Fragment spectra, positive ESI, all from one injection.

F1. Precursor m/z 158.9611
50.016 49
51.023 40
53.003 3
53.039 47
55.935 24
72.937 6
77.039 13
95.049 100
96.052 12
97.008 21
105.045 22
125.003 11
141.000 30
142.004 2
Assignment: Probably not a sample metabolite as such: iron adduct ion, FeC3H5NO3+. This scan alone may not settle the call. Observed at 2.2 min.

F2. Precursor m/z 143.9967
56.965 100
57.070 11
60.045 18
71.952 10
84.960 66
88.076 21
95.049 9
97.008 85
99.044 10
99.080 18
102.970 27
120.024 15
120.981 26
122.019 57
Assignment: No formula scored well. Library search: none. Observed at 2.2 min.

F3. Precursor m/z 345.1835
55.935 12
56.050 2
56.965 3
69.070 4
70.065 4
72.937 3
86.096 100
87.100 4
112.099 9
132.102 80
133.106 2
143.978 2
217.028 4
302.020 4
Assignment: Ranked ion formulas (unconfirmed): C16H29N2O4S+, score 0.60. The first would be C16H28N2O4S as [M+H]+. Assuming C16H29N2O4S+: peaks explained: 132.102 C6H14NO2+, 86.096 C5H12N+, 70.065 C4H8N+. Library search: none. Observed at 2.0 min.

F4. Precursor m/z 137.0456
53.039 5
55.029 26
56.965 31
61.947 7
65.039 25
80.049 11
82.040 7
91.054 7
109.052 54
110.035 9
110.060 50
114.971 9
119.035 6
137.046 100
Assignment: Ion C5H5N4O+, likely [M+H]+ of C5H4N4O; structure open. Observed at 2.1 min.

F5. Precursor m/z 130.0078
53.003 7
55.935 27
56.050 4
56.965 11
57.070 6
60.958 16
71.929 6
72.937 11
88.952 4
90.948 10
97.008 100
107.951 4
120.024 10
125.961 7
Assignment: Reads as inorganic or metal-containing ion. Observed at 2.1 min.

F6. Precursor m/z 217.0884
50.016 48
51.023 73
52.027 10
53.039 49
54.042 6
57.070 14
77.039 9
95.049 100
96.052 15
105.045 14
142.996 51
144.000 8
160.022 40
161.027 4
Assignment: Fragments with one fitting formula: 95.049 C6H7O+, 57.070 C4H9+, 53.039 C4H5+, 51.023 C4H3+. No formula scored well. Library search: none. Observed at 2.2 min.

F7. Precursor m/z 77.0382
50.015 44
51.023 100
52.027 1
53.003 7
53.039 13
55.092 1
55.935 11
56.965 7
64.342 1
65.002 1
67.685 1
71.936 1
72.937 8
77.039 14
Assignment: [M+H-H2O]+ of C6H6O; best candidate, uncertain: Phenol, Oc1ccccc1. Observed at 2.2 min.
Chance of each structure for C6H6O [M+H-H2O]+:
  Phenol, Oc1ccccc1 0.68
  something else 0.32
Fragment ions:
  50.015 C4H2+•
  51.023 C4H3+ (C2H2 lost)
  77.039 precursor

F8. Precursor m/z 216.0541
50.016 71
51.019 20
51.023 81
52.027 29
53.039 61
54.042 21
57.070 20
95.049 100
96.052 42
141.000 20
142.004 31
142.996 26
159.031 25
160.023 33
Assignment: Fragments with one fitting formula: 95.049 C6H7O+, 57.070 C4H9+, 53.039 C4H5+, 51.023 C4H3+. No formula scored well. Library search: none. Observed at 2.1 min.

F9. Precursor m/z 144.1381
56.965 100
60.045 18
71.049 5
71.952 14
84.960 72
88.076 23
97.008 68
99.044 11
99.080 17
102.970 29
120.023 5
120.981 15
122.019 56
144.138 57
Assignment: Tentative composition C8H18NO+. This spectrum alone may not be enough to confirm it. Some main peaks are unassigned, so the spectrum may be mixed. Observed at 2.2 min.

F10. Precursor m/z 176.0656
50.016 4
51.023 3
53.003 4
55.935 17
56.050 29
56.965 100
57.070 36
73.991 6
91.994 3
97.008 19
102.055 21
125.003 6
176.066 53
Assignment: Fragments with one fitting formula: 102.055 C4H8NO2+. No formula scored well. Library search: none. Observed at 2.0 min.

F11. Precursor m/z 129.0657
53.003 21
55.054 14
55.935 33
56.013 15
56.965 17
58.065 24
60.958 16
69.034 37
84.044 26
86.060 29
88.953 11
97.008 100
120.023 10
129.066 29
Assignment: Composition C5H9N2O2+; not identified further. Observed at 2.2 min.

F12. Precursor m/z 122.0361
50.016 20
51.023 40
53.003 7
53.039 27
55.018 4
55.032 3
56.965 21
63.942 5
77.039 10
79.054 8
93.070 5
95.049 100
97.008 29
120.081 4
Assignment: Tentative composition C5H9KN+. Another ion of the same compound would help confirm this. Some main peaks are unassigned, so the spectrum may be mixed. Observed at 2.0 min.

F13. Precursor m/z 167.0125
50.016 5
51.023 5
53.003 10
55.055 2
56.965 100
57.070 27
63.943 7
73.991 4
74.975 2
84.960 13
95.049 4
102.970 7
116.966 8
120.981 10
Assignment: Reads as inorganic or metal-containing ion. Observed at 2.2 min.

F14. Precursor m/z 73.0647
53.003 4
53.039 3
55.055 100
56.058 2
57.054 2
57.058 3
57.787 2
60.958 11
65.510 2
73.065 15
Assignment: Ion C4H9O+, likely [M+H]+ of C4H8O; structure open. Observed at 2.0 min.
Chance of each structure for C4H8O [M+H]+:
  Tetrahydrofuran, C1CCOC1 0.34
  Butanone, CCC(C)=O 0.08
  2-methylpropanal, CC(C)C=O 0.06
  Cyclobutanol, OC1CCC1 0.03
  something else 0.49
Fragment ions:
  55.055 C4H7+ (H2O lost)
  73.065 precursor

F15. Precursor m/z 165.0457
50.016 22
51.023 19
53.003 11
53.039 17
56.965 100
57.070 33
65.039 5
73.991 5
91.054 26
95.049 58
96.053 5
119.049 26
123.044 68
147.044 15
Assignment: Fragments with one fitting formula: 91.054 C7H7+, 53.039 C4H5+, 51.023 C4H3+. Possible markers: 91.054 (benzyl or tropylium). No formula scored well. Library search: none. Observed at 2.0 min.

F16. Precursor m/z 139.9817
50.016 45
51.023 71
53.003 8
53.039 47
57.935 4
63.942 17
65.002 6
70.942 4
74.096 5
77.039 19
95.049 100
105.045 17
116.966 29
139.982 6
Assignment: No formula scored well. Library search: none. Observed at 2.2 min.

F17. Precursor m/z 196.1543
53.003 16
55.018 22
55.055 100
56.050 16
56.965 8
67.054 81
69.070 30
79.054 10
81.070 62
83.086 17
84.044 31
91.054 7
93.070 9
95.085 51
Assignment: No formula scored well. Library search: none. Observed at 2.2 min.

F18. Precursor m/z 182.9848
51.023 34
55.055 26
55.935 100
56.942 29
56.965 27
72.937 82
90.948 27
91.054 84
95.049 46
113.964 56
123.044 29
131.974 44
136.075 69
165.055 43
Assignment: Reads as inorganic or metal-containing ion. This scan alone may not settle the call. Observed at 2.1 min.

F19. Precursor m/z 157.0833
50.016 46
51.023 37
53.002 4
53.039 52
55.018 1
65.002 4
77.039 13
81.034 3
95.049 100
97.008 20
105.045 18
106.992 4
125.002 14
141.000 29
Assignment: Tentative composition C6H14NaO3+. This spectrum alone may not be enough to confirm it. Observed at 2.2 min.

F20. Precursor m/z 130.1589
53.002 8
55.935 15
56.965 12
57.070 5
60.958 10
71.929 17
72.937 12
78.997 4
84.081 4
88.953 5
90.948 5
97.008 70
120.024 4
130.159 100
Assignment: Tentative composition C8H20N+. This spectrum alone may not be enough to confirm it. Some main peaks are unassigned, so the spectrum may be mixed. Observed at 2.1 min.

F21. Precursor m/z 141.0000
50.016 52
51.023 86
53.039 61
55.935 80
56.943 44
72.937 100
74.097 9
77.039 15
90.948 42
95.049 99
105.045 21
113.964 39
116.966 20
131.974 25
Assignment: Composition C6H5O2S+; not identified further. Possibly formed in the source. Some main peaks are unassigned, so the spectrum may be mixed. Observed at 2.1 min.

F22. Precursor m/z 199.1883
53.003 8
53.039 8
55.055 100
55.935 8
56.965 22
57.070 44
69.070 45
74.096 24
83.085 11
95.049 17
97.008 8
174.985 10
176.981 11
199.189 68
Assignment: Fragments with one fitting formula: 74.096 C4H12N+. No formula scored well. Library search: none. Observed at 2.3 min.

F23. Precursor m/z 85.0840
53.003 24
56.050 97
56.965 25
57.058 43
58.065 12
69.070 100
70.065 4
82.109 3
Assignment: Ion C5H10N+, likely [M+H]+ of C5H9N; structure open. What was isolated is the M+1 isotope of that ion. Observed at 2.0 min.

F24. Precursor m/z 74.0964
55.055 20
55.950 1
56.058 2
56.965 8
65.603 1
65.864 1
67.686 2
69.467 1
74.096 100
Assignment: Tentative composition C4H12N+. Observed at 2.2 min.

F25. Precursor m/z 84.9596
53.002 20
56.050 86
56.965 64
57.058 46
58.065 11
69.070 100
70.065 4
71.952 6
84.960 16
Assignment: Mass differences fit CO to 56.965. No formula scored well. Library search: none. Observed at 2.0 min.

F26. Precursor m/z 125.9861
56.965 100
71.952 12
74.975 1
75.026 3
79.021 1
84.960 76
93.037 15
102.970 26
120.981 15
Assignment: Reads as inorganic or metal-containing ion. Observed at 2.1 min.

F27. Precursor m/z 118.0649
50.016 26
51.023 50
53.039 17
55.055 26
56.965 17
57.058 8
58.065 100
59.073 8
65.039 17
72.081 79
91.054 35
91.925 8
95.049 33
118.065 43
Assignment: Composition C8H8N+; not identified further. Observed at 2.0 min.

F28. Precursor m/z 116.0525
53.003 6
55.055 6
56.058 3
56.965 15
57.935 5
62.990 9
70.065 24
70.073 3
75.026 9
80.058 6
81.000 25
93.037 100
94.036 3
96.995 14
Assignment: Probably not a sample metabolite as such: aluminium adduct ion, AlC3H9N2O+. This scan alone may not settle the call. Observed at 2.2 min.

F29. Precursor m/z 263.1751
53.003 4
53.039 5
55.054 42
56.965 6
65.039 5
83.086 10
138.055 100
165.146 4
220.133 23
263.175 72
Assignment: Tentative composition C15H23N2O2+. Observed at 2.1 min.
Chance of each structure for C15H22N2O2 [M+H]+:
  4-(2-aminoethoxy)-N-cyclohexylbenzamide, NCCOc1ccc(C(=O)NC2CCCCC2)cc1 0.10
  something else 0.90
Fragment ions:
  53.003 C3HO+
  53.039 C4H5+
  55.054 C4H7+
  65.039 C5H5+
  83.086 C6H11+
  138.055 C7H8NO2+
  220.133 C13H18NO2+ (C2H5N lost)
  263.175 precursor

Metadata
Species: Homo sapiens
Acquired on: Q Exactive
This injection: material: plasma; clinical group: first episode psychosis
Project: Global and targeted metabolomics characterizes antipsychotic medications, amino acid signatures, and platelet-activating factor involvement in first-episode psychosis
